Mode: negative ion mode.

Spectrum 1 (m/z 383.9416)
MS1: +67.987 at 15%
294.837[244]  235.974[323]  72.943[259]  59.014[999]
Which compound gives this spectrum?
Likely inorganic or metal-containing ion. Estimated probability 0.65. It comes off at 421 s. CE 40.

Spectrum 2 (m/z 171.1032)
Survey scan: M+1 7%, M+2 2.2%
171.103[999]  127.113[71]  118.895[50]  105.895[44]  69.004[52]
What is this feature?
The ion is C9H15O3-. It comes off at 422 s. CE 40.

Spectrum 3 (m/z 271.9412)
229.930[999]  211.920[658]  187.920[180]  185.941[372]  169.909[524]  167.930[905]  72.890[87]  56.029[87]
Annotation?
Likely inorganic or metal-containing ion. Estimated probability 0.80. It comes off at 423 s. CE 40.

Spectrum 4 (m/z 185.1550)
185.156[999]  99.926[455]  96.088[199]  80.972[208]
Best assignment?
Ion formula probably C11H21O2-. A better scan would help confirm this. The spectrum may be mixed. It comes off at 423 s. CE 40.

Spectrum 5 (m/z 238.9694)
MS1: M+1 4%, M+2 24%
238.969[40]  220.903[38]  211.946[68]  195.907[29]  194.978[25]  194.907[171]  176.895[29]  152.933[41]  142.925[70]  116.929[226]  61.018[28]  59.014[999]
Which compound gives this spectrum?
Candidate ion formulas, none certain: C6H7O6S2- 0.38. It comes off at 424 s. CE 40.

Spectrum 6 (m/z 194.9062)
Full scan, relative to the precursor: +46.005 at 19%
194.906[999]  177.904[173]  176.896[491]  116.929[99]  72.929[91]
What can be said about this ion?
Likely inorganic or metal-containing ion. Estimated probability 0.80. It comes off at 424 s. CE 40.

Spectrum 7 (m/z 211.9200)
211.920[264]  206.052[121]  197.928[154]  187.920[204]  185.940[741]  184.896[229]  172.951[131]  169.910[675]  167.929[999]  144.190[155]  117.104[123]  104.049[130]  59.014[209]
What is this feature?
Likely inorganic or metal-containing ion. Estimated probability 0.80. It comes off at 425 s. CE 40.

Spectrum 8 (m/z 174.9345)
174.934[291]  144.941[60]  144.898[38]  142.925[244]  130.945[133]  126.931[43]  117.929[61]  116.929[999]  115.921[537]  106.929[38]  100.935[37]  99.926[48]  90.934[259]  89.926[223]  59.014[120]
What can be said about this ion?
Likely inorganic or metal-containing ion. Estimated probability 0.80. The spectrum may be mixed. It comes off at 426 s. CE 40.

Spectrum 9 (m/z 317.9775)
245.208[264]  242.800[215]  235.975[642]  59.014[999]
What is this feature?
Probably not a sample metabolite as such: salt cluster ion, C6H11NO8PNaK-. A better scan would help confirm this. Estimated probability 0.93. It comes off at 426 s. CE 40.

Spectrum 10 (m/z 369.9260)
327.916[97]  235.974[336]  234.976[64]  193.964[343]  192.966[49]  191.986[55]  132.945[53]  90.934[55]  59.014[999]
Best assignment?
Likely inorganic or metal-containing ion. Estimated probability 0.80. It comes off at 427 s. CE 40.

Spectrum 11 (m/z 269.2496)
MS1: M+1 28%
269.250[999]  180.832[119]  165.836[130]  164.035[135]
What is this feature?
Ion formula probably C17H33O2-. It comes off at 427 s. CE 40.

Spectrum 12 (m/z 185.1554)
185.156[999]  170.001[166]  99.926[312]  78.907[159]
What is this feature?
Ion formula probably C11H21O2-. The spectrum may be mixed. It comes off at 427 s. CE 40.

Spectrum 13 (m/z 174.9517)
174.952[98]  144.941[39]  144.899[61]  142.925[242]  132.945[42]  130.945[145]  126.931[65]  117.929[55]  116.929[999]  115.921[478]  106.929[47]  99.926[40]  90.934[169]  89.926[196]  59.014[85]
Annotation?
Likely inorganic or metal-containing ion. Estimated probability 0.80. The spectrum may be mixed. It comes off at 429 s. CE 40.

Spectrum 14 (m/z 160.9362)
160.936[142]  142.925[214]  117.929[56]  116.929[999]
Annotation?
Likely inorganic or metal-containing ion. Estimated probability 0.80. It comes off at 430 s. CE 40.

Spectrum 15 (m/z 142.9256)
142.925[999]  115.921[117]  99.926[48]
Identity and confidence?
Ion formula probably C3BrN2-. It comes off at 431 s. CE 40.

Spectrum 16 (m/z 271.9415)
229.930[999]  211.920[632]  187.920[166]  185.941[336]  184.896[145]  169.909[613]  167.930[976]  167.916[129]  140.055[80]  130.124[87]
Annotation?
Likely inorganic or metal-containing ion. Estimated probability 0.80. It comes off at 434 s. CE 40.

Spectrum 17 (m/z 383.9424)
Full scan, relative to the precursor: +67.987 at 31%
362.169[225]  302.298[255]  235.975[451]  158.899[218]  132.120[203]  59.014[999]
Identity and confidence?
Likely inorganic or metal-containing ion. A better scan would help confirm this. Estimated probability 0.78. It comes off at 434 s. CE 40.

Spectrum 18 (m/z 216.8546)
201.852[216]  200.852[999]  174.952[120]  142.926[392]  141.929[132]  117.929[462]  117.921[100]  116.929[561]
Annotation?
Likely inorganic or metal-containing ion. Estimated probability 0.80. It comes off at 435 s. CE 40.

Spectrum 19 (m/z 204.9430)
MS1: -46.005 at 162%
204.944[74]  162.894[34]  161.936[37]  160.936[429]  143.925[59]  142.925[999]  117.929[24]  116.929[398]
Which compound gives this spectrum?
Likely inorganic or metal-containing ion. Estimated probability 0.80. It comes off at 435 s. CE 40.

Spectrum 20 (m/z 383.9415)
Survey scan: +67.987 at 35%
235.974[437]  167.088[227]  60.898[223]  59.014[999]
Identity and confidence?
Likely inorganic or metal-containing ion. A better scan would help confirm this. Estimated probability 0.78. It comes off at 435 s. CE 40.

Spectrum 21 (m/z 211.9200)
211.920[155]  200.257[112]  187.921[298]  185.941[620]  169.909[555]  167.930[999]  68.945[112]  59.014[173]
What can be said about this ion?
Likely inorganic or metal-containing ion. Estimated probability 0.80. It comes off at 436 s. CE 40.

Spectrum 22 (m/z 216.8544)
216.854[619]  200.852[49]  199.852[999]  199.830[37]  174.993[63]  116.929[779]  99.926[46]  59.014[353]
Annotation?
Likely inorganic or metal-containing ion. Estimated probability 0.80. It comes off at 436 s. CE 40.

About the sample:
Source: Mus musculus
MS platform: Thermo Q Exactive HF hybrid Orbitrap
Preparation in this study: Cortex ground in liquid nitrogen, extracted with 80% methanol, diluted to 53% methanol, centrifuged. Reversed-phase UHPLC (Hypersil GOLD aQ) on Q Exactive HF, positive and negative modes; Compound Discoverer 3.1.
Sample metadata: material: anterior cingulate cortex; genotype: wild type; strain: C57 (wild-type control for Shank3b); sample source: Anterior Cingulate Cortex; treatment: WT
Dataset: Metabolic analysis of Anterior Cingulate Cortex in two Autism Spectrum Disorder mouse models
